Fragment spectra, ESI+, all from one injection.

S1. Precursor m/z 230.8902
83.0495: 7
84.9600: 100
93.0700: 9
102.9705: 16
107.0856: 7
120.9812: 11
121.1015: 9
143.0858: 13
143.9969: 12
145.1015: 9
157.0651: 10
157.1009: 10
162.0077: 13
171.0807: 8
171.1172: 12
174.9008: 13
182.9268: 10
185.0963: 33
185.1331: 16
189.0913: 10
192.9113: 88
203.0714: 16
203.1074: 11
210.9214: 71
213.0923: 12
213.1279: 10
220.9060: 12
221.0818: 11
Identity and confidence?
No confident formula. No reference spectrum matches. It comes off at 0.6 min.

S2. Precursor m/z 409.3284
84.0812: 4 [C5H10N+]
142.1229: 10 [C8H16NO+]
160.1337: 9 [C8H18NO2+]
218.1756: 100 [C11H24NO3+]
239.1494: 14 [C10H23O6+]
276.2180: 6 [C14H30NO4+]
284.2068: 10
409.3282: 21 [precursor]
Best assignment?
C20H45N2O6+; most likely C20H44N2O6 as [M+H]+. No structure assigned. (p = 0.82). It comes off at 0.7 min.
Ranked candidates for C20H44N2O6 [M+H]+: 10% CC(O)COC(C)CN(CCN(CC(C)O)CC(C)OCC(C)O)CC(C)O (in silico) | 90% something else

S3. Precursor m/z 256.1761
85.0286: 9 [C4H5O2+]
89.0599: 100 [C4H9O2+ from *CCOCCO]
101.0600: 6 [C5H9O2+]
128.0707: 4
133.0862: 71 [C6H13O3+ from *CCOCCOCCO]
151.0968: 7 [C6H15O4+ from *OCCOCCOCCO]
177.1125: 10 [C8H17O4+ from *CCOCCOCCOCCO]
195.1228: 5 [C8H19O5+ from *OCCOCCOCCOCCO]
196.0731: 5
238.1431: 6
239.1493: 67 [C10H23O6+ (NH3 lost)]
What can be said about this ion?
Likely pentaethylene glycol, OCCOCCOCCOCCOCCO (C10H22O6, [M+NH4]+). Class: Organooxygen compounds. (p = 0.89). It comes off at 0.7 min.
Ranked candidates for C10H22O6 [M+NH4]+: 89% pentaethylene glycol, OCCOCCOCCOCCOCCO | 11% something else

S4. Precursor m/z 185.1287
84.9599: 15
98.0602: 9 [C5H8NO+ (C4H9NO lost)]
100.0758: 6 [C5H10NO+ (C4H7NO lost)]
125.1075: 25 [C7H13N2+ (C2H4O2 lost)]
126.0915: 100 [C7H12NO+ (C2H5NO lost)]
143.1181: 13 [C7H15N2O+ (C2H2O lost)]
143.9970: 4
185.1286: 24 [precursor]
Best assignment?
C9H17N2O2+; most likely C9H16N2O2 as [M+H]+. No structure assigned. (p = 0.77). It comes off at 2.0 min.
Ranked candidates for C9H16N2O2 [M+H]+: 41% N-[3-(2-oxopyrrolidin-1-yl)propyl]acetamide, CC(=O)NCCCN1CCCC1=O | 59% something else

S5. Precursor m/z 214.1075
81.0701: 8 [C6H9+]
86.0966: 7 [C5H12N+]
95.0493: 8 [C6H7O+]
98.0601: 17 [C5H8NO+]
100.0758: 10 [C5H10NO+]
109.0651: 9 [C7H9O+]
110.0603: 13 [C6H8NO+]
112.0759: 7 [C6H10NO+]
122.0603: 33 [C7H8NO+ (C3H8O3 lost)]
126.0917: 8 [C7H12NO+ (C3H4O3 lost)]
128.0707: 21 [C6H10NO2+ (C4H6O2 lost)]
136.0757: 25 [C8H10NO+ (C2H6O3 lost)]
138.1283: 10
140.0708: 75 [C7H10NO2+ (C3H6O2 lost)]
150.0907: 8 [C9H12NO+ (CH2O2 + H2O lost)]
151.0754: 10 [C9H11O2+ (CH5NO2 lost)]
154.0502: 11 [C7H8NO3+ (C3H8O lost)]
154.0863: 45 [C8H12NO2+ (C2H4O2 lost)]
168.0659: 12 [C8H10NO3+ (C2H6O lost)]
168.1020: 50 [C9H14NO2+ (CH2O2 lost)]
168.1385: 14
178.0871: 8 [C10H12NO2+ (2 H2O lost)]
182.0811: 31 [C9H12NO3+ (CH4O lost)]
196.0967: 69 [C10H14NO3+ (H2O lost)]
196.1330: 17
196.1699: 50
197.1654: 14
214.1079: 100 [precursor]
Identity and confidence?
C10H16NO4+; most likely C10H15NO4 as [M+H]+. No structure assigned. (p = 0.82). It comes off at 2.8 min.

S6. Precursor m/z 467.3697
84.0811: 9 [C5H10N+]
142.1230: 28 [C8H16NO+]
160.1336: 16 [C8H18NO2+]
218.1757: 100 [C11H24NO3+]
276.2176: 72 [C14H30NO4+]
334.2593: 9 [C17H36NO5+]
467.3701: 40 [precursor]
Annotation?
Best ion formula, uncertain: C23H51N2O7+. (p = 0.66). It comes off at 3.5 min.

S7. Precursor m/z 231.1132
81.0339: 15 [C5H5O+]
93.0701: 5 [C7H9+]
95.0494: 12 [C6H7O+]
97.0110: 5
99.0442: 9 [C5H7O2+]
107.0859: 5 [C8H11+]
109.0652: 5 [C7H9O+]
111.0443: 9 [C6H7O2+]
121.0651: 5 [C8H9O+]
130.0655: 16 [C9H8N+ indolylmethyl (quinolinium)]
135.0807: 8 [C9H11O+ (C4H4N2O lost)]
137.0962: 4 [C9H13O+ (C4H2N2O lost)]
139.0756: 4 [C8H11O2+ (C5H4N2 lost)]
141.0550: 5
144.0812: 6 [C10H10N+ (C3H5NO2 lost)]
146.0604: 10 [C9H8NO+ (C4H7NO lost)]
153.0551: 17
153.0914: 4 [C9H13O2+ (C4H2N2 lost)]
154.0654: 8 [C11H8N+ (C2H7NO2 lost)]
155.1070: 4
158.0968: 100 [C11H12N+ (C2H3NO2 lost)]
168.0811: 18 [C12H10N+ (CH5NO2 lost)]
188.0710: 30 [C11H10NO2+ (C2H5N lost)]
199.0538: 44
199.1152: 4
213.0714: 5
214.0868: 32 [C13H12NO2+ (NH3 lost)]
231.1134: 29 [precursor]
Which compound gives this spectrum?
Likely Tetrahydroharman-3-carboxylic acid, CC1NC(C(=O)O)Cc2c1[nH]c1ccccc21 (C13H14N2O2, [M+H]+). (p = 0.83). It comes off at 3.6 min.
Ranked candidates for C13H14N2O2 [M+H]+: 83% Tetrahydroharman-3-carboxylic acid, CC1NC(C(=O)O)Cc2c1[nH]c1ccccc21 | 4% 2-(ethenylamino)-3-(1H-indol-3-yl)propanoic acid, C=CNC(Cc1c[nH]c2ccccc12)C(=O)O | 13% something else

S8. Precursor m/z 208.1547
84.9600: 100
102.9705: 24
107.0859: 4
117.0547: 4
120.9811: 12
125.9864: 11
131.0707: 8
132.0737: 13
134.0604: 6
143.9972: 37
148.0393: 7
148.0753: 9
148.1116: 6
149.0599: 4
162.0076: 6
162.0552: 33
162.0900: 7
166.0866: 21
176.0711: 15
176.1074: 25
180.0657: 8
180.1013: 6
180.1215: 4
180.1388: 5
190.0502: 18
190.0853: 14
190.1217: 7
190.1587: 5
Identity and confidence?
Best ion formula, uncertain: C9H22NO4+. This spectrum alone may not be enough to confirm it. Much of the strong signal is not assigned to this ion. It comes off at 3.8 min.

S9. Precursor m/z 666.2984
87.0444: 5 [C4H7O2+]
89.0601: 16 [C4H9O2+]
95.0493: 6 [C6H7O+]
111.0443: 8 [C6H7O2+]
133.0862: 13 [C6H13O3+]
155.0707: 5 [C8H11O3+]
243.1230: 6 [C12H19O5+]
569.3150: 100 [C24H50NaO13+ (H3NO3S lost)]
What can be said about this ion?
Best ion formula, uncertain: C24H53NNaO16S+. This ion alone may not settle the call. (p = 0.78). It comes off at 4.1 min.

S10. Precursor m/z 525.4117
84.0811: 12 [C5H10N+]
142.1229: 47 [C8H16NO+]
160.1336: 10 [C8H18NO2+]
218.1756: 91 [C11H24NO3+]
276.2175: 100 [C14H30NO4+]
334.2595: 49 [C17H36NO5+]
525.4117: 52 [precursor]
Which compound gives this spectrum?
C26H57N2O8+; most likely C26H56N2O8 as [M+H]+. No structure assigned. Class: Organooxygen compounds. (p = 0.80). It comes off at 4.1 min.
Ranked candidates for C26H56N2O8 [M+H]+: 48% CC(O)COC(C)CN(CCN(CC(C)OCC(C)O)CC(C)OCC(C)O)CC(C)OCC(C)O | 4% CC(CO)OCC(C)N(CCN(CC(C)OC(C)CO)C(C)COC(C)CO)CC(C)OC(C)CO | 48% something else

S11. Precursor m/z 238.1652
87.0443: 15 [C4H7O2+]
120.0811: 4 [C8H10N+]
137.0349: 36
145.0862: 100 [C7H13O3+ (C3H11NO2 lost)]
150.0912: 7 [C9H12NO+ (CH12O4 lost)]
164.0708: 16
178.0855: 9
179.1072: 4
192.1011: 6
197.0563: 14
197.1173: 10
206.0814: 8
206.1174: 5
220.0966: 6
220.1328: 6
221.1385: 10 [C10H21O5+ (NH3 lost)]
Annotation?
Best ion formula, uncertain: C10H24NO5+. (p = 0.60). It comes off at 4.7 min.

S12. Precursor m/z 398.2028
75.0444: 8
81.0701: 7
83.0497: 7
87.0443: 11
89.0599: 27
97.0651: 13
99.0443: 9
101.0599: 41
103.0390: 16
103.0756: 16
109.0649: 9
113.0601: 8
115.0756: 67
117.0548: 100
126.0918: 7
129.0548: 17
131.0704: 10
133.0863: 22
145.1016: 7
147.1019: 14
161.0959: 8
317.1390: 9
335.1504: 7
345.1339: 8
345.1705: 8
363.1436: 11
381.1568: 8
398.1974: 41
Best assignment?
Candidate ion formulas, none certain: C16H32NO10+ (score 0.79, explains 86%). If C16H32NO10+: assigned ions: 161.0959 C11H13O+, 147.1019 C7H15O3+, 145.1016 C11H13+, 133.0863 C6H13O3+, 131.0704 C6H11O3+, 129.0548 C6H9O3+, 117.0548 C5H9O3+, 115.0756 C6H11O2+, 113.0601 C6H9O2+, 109.0649 C7H9O+, 103.0756 C5H11O2+, 103.0390 C4H7O3+, 101.0599 C5H9O2+, 99.0443 C5H7O2+, 97.0651 C6H9O+, 89.0599 C4H9O2+, 87.0443 C4H7O2+, 83.0497 C5H7O+, 81.0701 C6H9+, 75.0444 C3H7O2+. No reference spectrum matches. It comes off at 5.3 min.

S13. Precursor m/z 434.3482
95.0858: 5 [C7H11+]
101.0601: 4 [C5H9O2+]
115.0757: 6 [C6H11O2+]
119.0859: 6 [C9H11+]
121.1015: 6 [C9H13+]
129.0913: 6 [C7H13O2+]
137.1330: 8 [C10H17+]
161.1328: 21 [C12H17+]
179.1434: 37 [C12H19O+]
211.1696: 11 [C13H23O2+]
228.1963: 100 [C13H26NO2+]
What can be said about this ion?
Best ion formula, uncertain: C23H48NO6+. (p = 0.74). It comes off at 5.3 min.

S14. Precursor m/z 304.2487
81.0701: 5 [C6H9+]
88.0759: 51 [C4H10NO+]
95.0857: 4 [C7H11+]
106.0865: 100 [C4H12NO2+]
107.0857: 5 [C8H11+]
121.1014: 4 [C9H13+]
149.0964: 5 [C10H13O+]
177.0914: 8
191.1070: 7
195.1022: 5
205.0900: 4
209.1215: 9
219.1428: 5
237.1180: 12
243.2017: 7
255.1293: 7
269.1463: 7
286.1171: 4
286.1944: 5
286.2466: 28
Best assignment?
C16H34NO4+; most likely C16H33NO4 as [M+H]+. No structure assigned. Class: Fatty Acyls. This scan alone may not settle the call. (p = 0.93). It comes off at 6.5 min.
Ranked candidates for C16H33NO4 [M+H]+: 10% O=C(CCCCCCCCCCCO)N(CCO)CCO (in silico) | 3% O=C(CCCCCCCCCCCO)OCCNCCO (in silico) | 87% something else

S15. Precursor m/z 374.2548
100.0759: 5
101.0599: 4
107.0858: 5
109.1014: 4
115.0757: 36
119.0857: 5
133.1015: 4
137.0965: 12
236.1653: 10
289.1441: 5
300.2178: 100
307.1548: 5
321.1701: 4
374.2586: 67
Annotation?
Candidate ion formulas, none certain: C19H36NO6+ (score 0.51, explains 79%). If C19H36NO6+: main product ions: 300.2178 C16H30NO4+, 137.0965 C9H13O+, 133.1015 C10H13+, 119.0857 C9H11+, 115.0757 C6H11O2+, 109.1014 C8H13+, 107.0858 C8H11+, 101.0599 C5H9O2+, 100.0759 C5H10NO+. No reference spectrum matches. It comes off at 6.7 min.

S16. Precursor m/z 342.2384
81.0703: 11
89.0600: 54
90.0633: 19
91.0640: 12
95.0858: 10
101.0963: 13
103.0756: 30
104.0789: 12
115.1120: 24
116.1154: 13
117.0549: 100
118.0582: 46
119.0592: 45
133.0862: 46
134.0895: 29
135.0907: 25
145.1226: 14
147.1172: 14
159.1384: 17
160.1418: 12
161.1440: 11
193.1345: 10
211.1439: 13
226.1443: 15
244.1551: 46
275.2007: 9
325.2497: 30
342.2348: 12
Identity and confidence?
Fragments with one fitting formula: 159.1384 C9H19O2+, 147.1172 C11H15+, 145.1226 C8H17O2+, 133.0862 C6H13O3+, 117.0549 C5H9O3+, 115.1120 C7H15O+, 103.0756 C5H11O2+, 101.0963 C6H13O+, 95.0858 C7H11+, 89.0600 C4H9O2+, 81.0703 C6H9+. Often a marker: 133.0862 (polyethylene glycol unit), 89.0600 (polyethylene glycol unit); isomers are possible. Candidate ion formulas, none certain: C17H32N3O4+ (score 0.17, explains 61%). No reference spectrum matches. It comes off at 7.2 min.

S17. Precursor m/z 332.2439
88.0760: 6 [C4H10NO+]
116.0709: 100 [C5H10NO2+]
144.1022: 7 [C7H14NO2+]
174.0766: 10 [C7H12NO4+]
202.1078: 12 [C9H16NO4+]
265.1441: 4
272.2229: 5 [C15H30NO3+ (C2H4O2 lost)]
332.2444: 65 [precursor]
Annotation?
Best ion formula, uncertain: C17H34NO5+. (p = 0.85). It comes off at 7.5 min.
Ranked candidates for C17H33NO5 [M+H]+: 11% 3-[2-carboxyethyl(3-octoxypropyl)amino]propanoic acid, CCCCCCCCOCCCN(CCC(=O)O)CCC(=O)O | 89% something else

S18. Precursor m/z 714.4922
84.0811: 56 [C5H10N+]
86.0967: 36 [C5H12N+]
120.0811: 16 [C8H10N+]
129.1026: 58 [C6H13N2O+]
183.1494: 5 [C10H19N2O+]
185.1653: 13 [C10H21N2O+]
197.1655: 9 [C11H21N2O+]
199.1809: 22 [C11H23N2O+]
210.1610: 7 [C11H20N3O+]
213.1603: 17 [C11H21N2O2+]
227.1762: 21 [C12H23N2O2+]
231.1500: 10 [C14H19N2O+]
233.1655: 5 [C14H21N2O+]
238.1556: 3 [C12H20N3O2+]
256.1664: 4 [C12H22N3O3+]
270.1815: 4 [C13H24N3O3+]
276.1713: 24 [C15H22N3O2+]
326.2449: 10 [C17H32N3O3+]
340.2612: 3
341.2564: 5
357.2299: 5 [C20H29N4O2+]
369.2486: 6
374.2462: 3
375.2401: 4 [C20H31N4O3+]
454.3401: 3 [C23H44N5O4+]
488.3236: 4 [C26H42N5O4+]
601.4079: 8 [C32H53N6O5+]
714.4931: 100 [precursor]
Which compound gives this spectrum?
Best ion formula, uncertain: C38H64N7O6+. (p = 0.58). It comes off at 8.8 min.

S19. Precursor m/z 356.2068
81.0703: 6 [C6H9+]
83.0858: 8 [C6H11+]
95.0857: 7 [C7H11+]
107.0858: 5 [C8H11+]
109.1015: 7 [C8H13+]
111.0807: 10 [C7H11O+]
117.0549: 49 [C5H9O3+]
119.0857: 4 [C9H11+]
121.0652: 5 [C8H9O+]
121.1014: 5 [C9H13+]
129.0913: 11 [C7H13O2+]
133.1014: 5 [C10H13+]
143.1073: 5 [C8H15O2+]
151.0756: 5 [C9H11O2+]
177.0551: 24 [C10H9O3+]
189.1276: 5 [C13H17O+]
219.1385: 25 [C14H19O2+]
255.0859: 5 [C12H15O6+]
261.1494: 14 [C16H21O3+ (C2H9NO3 lost)]
261.1828: 5
271.1700: 5
275.2003: 5
279.1603: 17 [C16H23O4+ (C2H7NO2 lost)]
289.1808: 8
303.1966: 7
307.1549: 6 [C17H23O5+ (CH7NO lost)]
321.1708: 100 [C18H25O5+ (H2O + NH3 lost)]
321.2057: 9
Annotation?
C18H30NO6+; most likely C18H26O6 as [M+NH4]+. No structure assigned. (p = 0.89). It comes off at 9.2 min.

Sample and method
Source given for the study: environmental samples
Acquired on: Q Exactive
Material: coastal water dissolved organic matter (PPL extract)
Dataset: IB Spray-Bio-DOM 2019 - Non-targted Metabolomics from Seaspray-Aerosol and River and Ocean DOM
